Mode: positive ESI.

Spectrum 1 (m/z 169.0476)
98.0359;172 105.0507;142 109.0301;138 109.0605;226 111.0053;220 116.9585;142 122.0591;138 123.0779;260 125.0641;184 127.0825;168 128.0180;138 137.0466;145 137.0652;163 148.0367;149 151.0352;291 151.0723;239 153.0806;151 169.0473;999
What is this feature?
Best ion formula, uncertain: C6H10NaO4+. This spectrum alone may not be enough to confirm it. Some main peaks are unassigned, so the spectrum may be mixed.

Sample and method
Source given for the study: environmental samples
Instrument: maXis
Material: house surface swab
Setting: houses along an urbanization gradient, Amazon
Project: Amazon urbanization - housing analysis
